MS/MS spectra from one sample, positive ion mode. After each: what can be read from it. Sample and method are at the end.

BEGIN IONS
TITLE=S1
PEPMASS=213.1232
80.0491 6 C5H6N+
108.0691 7
110.0808 7
121.0765 17 C7H9N2+
122.0842 48 C7H10N2+•
123.0905 100
124.0979 9
135.0911 90 C8H11N2+
136.0959 15
139.0882 7
147.0919 46 C9H11N2+
148.0976 7
149.1066 74 C9H13N2+
151.0842 8
152.0970 7
159.0896 5
162.0768 6
165.1015 12 C9H13N2O+
177.1020 44 C10H13N2O+
195.1151 11
213.1232 19 C10H17N2O3+ precursor
END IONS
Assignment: C10H17N2O3+; most likely C10H16N2O3 as [M+H]+. No structure assigned. Likely class: Diazines. Eluted at 84 s.
Chance of each structure for C10H16N2O3 [M+H]+: 4-(5,6-dimethylpyrazin-2-yl)butane-1,2,3-triol, Cc1ncc(CC(O)C(O)CO)nc1C 0.13; Cc1cnc(C)c(CC(O)C(O)CO)n1 (in silico) 0.06; Cc1cnc(CC(O)C(O)CO)c(C)n1 (in silico) 0.03; something else 0.78

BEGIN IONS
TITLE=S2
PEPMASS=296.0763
84.0454 10
107.0495 5 C7H7O+
117.0332 8 C8H5O+
120.0799 36 C8H10N+
121.0860 6
131.0516 5
133.0270 5
135.0437 27 C8H7O2+
136.0746 11
145.0286 18 C9H5O2+
149.0134 7
163.0387 100 C9H7O3+
164.0428 10
166.0844 8
186.0892 5
END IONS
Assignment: Tentatively N-Caffeoyl-aspartic acid, O=C(O)CC(NC(=O)C=Cc1ccc(O)c(O)c1)C(=O)O (C13H13NO7, [M+H]+). Likely class: Carboxylic acids and derivatives. Eluted at 136 s.
Chance of each structure for C13H13NO7 [M+H]+: N-Caffeoyl-aspartic acid, O=C(O)CC(NC(=O)C=Cc1ccc(O)c(O)c1)C(=O)O 0.62; something else 0.38

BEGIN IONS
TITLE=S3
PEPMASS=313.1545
110.0692 6
120.0815 100 C8H10N+
121.0848 16
149.0570 5
156.0752 10
165.0531 5
235.1183 9
END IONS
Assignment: Best ion formula, uncertain: C18H21N2O3+. The call may need more than this one scan. Eluted at 213 s.
Chance of each structure for C18H20N2O3 [M+H]+: Phe-Phe, NC(Cc1ccccc1)C(=O)NC(Cc1ccccc1)C(=O)O 0.46; something else 0.54

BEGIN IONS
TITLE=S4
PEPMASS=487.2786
80.9495 7
148.9966 36 C2H7NaO4P+
223.0333 11 C5H13NaO6P+
339.2902 34 C21H39O3+
340.2913 7
379.2779 11
441.2399 6
487.2802 100 C23H45NaO7P+ precursor
END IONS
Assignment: C23H45NaO7P+; most likely C23H45O7P as [M+Na]+. No structure assigned. Likely class: Glycerophospholipids. This scan alone may not settle the call. Eluted at 475 s.
Chance of each structure for C23H45O7P [M+Na]+: CCCCCCCCC=CCCCCCCCC(=O)OCC(O)COP(=O)(O)OCC 0.30; CCCCCCCCC=CCCCCCCCC(=O)OCC(O)COP(=O)(OC)OC 0.18; something else 0.52

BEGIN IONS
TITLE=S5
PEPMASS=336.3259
72.0817 2 C4H10N+
98.0605 23 C5H8NO+
99.0622 1
140.1072 10 C8H14NO+
154.1210 4
168.1397 3
182.1537 3 C11H20NO+
196.1686 3 C12H22NO+
224.2019 1 C14H26NO+
238.2183 2
252.2299 1
280.2620 1
336.3262 100 C22H42NO+ precursor
END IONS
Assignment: Tentatively the lipid FA 18:1 amide of pyrrolidine (C22H41NO, [M+H]+). Eluted at 552 s.

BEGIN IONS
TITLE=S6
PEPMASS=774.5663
184.0731 100 C5H15NO4P+
185.0770 9
195.0020 18
577.5217 3
599.4415 2
756.5545 13 C42H79NO8P+
757.5541 4
758.5765 2
END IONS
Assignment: C42H81NO9P+; most likely C42H80NO9P as [M+H]+. No structure assigned. Likely class: Glycerophospholipids. Eluted at 559 s.

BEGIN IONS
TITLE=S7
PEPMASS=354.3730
88.0759 2 C4H10NO+
102.0912 1
158.1535 1
172.1694 1
284.2946 42 C18H38NO+
285.2977 8
354.3730 100 C23H48NO+ precursor
END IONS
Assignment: C23H48NO+; most likely C23H47NO as [M+H]+. No structure assigned. Likely class: Fatty Acyls. Eluted at 585 s.
Chance of each structure for C23H47NO [M+H]+: amylamine-C18:0, CCCCCCCCCCCCCCCCCC(=O)NCCCCC 0.30; N-(3-methylbutyl)octadecanamide, CCCCCCCCCCCCCCCCCC(=O)NCCC(C)C 0.14; CCCCCNC(=O)CCCCCCCCCCCCCCC(C)C (in silico) 0.05; CCCCCCCCCCCCCCCCCC(=O)NCC(C)CC (in silico) 0.04; something else 0.47

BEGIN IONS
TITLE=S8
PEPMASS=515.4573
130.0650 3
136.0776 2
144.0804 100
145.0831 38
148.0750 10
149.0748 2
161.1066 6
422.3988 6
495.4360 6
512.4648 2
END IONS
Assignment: Low-mass fragments fit 161.1066 C10H13N2+, 144.0804 C10H10N+. No confident formula. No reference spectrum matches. Eluted at 650 s.

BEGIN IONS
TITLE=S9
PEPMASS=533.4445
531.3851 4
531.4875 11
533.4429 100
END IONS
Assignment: Composition C34H58N2NaO+; not identified further. Another ion of the same compound would help confirm this. Eluted at 651 s.

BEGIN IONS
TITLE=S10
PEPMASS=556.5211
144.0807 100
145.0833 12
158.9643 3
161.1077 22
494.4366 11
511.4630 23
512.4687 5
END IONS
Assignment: Losses from the precursor: C2H7N to 511.4630. Low-mass fragments fit 161.1077 C10H13N2+, 144.0807 C10H10N+. Ranked ion formulas (unconfirmed): C36H66N3O+, score 0.14. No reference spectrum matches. Eluted at 653 s.

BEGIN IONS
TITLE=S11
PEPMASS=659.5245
321.2388 16 C18H34NaO3+
322.2408 4
339.2841 6
377.2620 4
659.5192 100 C39H72NaO6+ precursor
END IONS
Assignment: Best ion formula, uncertain: C39H72NaO6+. This scan alone may not settle the call. Eluted at 677 s.

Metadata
Source given for the study: food metagenome
Instrument: maXis
Preparation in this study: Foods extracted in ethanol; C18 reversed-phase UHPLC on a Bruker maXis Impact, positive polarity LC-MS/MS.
Sample: dose: 10x dilution; method: C18 RP-UHPLC, positive mode, maXis Impact; extract: ethanol; material: food
Dataset: FOOD Project - Plate 1
